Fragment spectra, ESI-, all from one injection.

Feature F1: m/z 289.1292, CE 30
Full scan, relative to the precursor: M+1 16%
top (60-100%): 59.014 [C2H3O2-]
mid (5-25%): 289.129 [C13H21O7- (precursor)],57.035 [C3H5O-],87.009 [C3H3O3-],116.048,191.993,113.060
Result: Best ion formula, uncertain: C13H21O7-. (p = 0.77). Observed at 4.3 min.

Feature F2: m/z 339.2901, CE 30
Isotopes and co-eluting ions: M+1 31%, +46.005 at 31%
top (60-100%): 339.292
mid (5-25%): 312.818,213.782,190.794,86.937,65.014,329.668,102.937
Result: Best ion formula, uncertain: C21H39O3-. Observed at 4.3 min.

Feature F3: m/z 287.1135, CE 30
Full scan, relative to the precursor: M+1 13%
top (60-100%): 59.014 [C2H3O2-]
mid (5-25%): 287.113 [C13H19O7- (precursor)],227.974,87.009 [C3H3O3-],228.145,127.094
Result: Best ion formula, uncertain: C13H19O7-. (p = 0.56). Observed at 4.3 min.

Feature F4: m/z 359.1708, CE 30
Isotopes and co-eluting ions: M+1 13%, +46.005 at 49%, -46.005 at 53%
top (60-100%): 59.014 [C2H3O2-]
high (25-60%): 87.009 [C3H3O3-]
mid (5-25%): 113.062 [C6H9O2-],99.018
Result: Best ion formula, uncertain: C17H27O8-. (p = 0.89). Observed at 4.3 min.

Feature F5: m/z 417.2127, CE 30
top (60-100%): 59.014 [C2H3O2-]
mid (5-25%): 226.268,348.939,118.079 [C9H10-•],251.025,93.858
Result: Composition C20H33O9-; not identified further. A better scan would help confirm this. (p = 0.95) The spectrum may be mixed. Observed at 4.3 min.

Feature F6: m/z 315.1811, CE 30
top (60-100%): 59.014 [C2H3O2-]
high (25-60%): 255.234,315.183 [C16H27O6- (precursor)]
mid (5-25%): 87.009 [C3H3O3-],198.227
Result: Best ion formula, uncertain: C16H27O6-. (p = 0.66) The spectrum may be mixed. Observed at 4.3 min.

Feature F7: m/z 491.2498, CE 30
top (60-100%): 59.014 [C2H3O2-]
high (25-60%): 429.102,429.011,77.004,87.009 [C3H3O3-]
Result: Best ion formula, uncertain: C23H39O11-. A better scan would help confirm this. (p = 0.78) The spectrum may be mixed. Observed at 4.3 min.

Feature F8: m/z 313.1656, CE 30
top (60-100%): 59.014 [C2H3O2-],91.022
high (25-60%): 73.030 [C3H5O2-],87.009 [C3H3O3-],313.169 [C16H25O6- (precursor)]
mid (5-25%): 85.087,117.944
Result: Best ion formula, uncertain: C16H25O6-. A better scan would help confirm this. (p = 0.85) The spectrum may be mixed. Observed at 4.3 min.

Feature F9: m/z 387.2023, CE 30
top (60-100%): 59.014 [C2H3O2-],387.202 [C19H31O8- (precursor)]
high (25-60%): 87.009 [C3H3O3-],113.060 [C6H9O2-]
mid (5-25%): 114.145
Result: Best ion formula, uncertain: C19H31O8-. (p = 0.87) The spectrum may be mixed. Observed at 4.3 min.

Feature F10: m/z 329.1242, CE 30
top (60-100%): 59.014 [C2H3O2-]
high (25-60%): 143.072 [C7H11O3-],87.009 [C3H3O3-]
mid (5-25%): 170.036
Result: Best ion formula, uncertain: C15H21O8-. A better scan would help confirm this. (p = 0.88) The spectrum may be mixed. Observed at 4.3 min.

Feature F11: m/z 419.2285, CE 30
top (60-100%): 59.014 [C2H3O2-]
high (25-60%): 255.232 [C16H31O2-],97.066 [C6H9O-]
mid (5-25%): 58.052,374.003
Result: Composition C20H35O9-; not identified further. A better scan would help confirm this. (p = 0.95) The spectrum may be mixed. Observed at 4.3 min.

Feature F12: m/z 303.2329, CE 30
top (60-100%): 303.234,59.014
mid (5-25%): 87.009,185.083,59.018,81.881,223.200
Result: Composition C20H31O2-; not identified further. A better scan would help confirm this. The spectrum may be mixed. Observed at 4.3 min.

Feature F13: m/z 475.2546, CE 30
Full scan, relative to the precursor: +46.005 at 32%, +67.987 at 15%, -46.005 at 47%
top (60-100%): 59.014 [C2H3O2-]
high (25-60%): 87.009 [C3H3O3-],369.017,73.029 [C3H5O2-],292.219 [C22H28-•],153.028
Result: Best ion formula, uncertain: C23H39O10-. A better scan would help confirm this. (p = 0.90). Observed at 4.3 min.

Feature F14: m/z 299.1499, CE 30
top (60-100%): 217.004,299.150 [C15H23O6- (precursor)],59.014 [C2H3O2-]
high (25-60%): 87.009 [C3H3O3-]
Result: Best ion formula, uncertain: C15H23O6-. A better scan would help confirm this. (p = 0.72) The spectrum may be mixed. Observed at 4.3 min.

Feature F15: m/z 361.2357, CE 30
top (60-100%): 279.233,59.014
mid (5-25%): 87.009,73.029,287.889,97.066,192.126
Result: Unknown. The spectrum may be mixed. Observed at 4.3 min.

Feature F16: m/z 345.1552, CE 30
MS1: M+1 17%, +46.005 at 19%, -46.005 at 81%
top (60-100%): 59.014 [C2H3O2-]
high (25-60%): 345.156 [C16H25O8- (precursor)],87.009 [C3H3O3-]
mid (5-25%): 66.908,298.223,249.765
Result: Best ion formula, uncertain: C16H25O8-. (p = 0.87). Observed at 4.3 min.

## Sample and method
MS platform: Thermo Orbitrap ID-X Tribrid
Study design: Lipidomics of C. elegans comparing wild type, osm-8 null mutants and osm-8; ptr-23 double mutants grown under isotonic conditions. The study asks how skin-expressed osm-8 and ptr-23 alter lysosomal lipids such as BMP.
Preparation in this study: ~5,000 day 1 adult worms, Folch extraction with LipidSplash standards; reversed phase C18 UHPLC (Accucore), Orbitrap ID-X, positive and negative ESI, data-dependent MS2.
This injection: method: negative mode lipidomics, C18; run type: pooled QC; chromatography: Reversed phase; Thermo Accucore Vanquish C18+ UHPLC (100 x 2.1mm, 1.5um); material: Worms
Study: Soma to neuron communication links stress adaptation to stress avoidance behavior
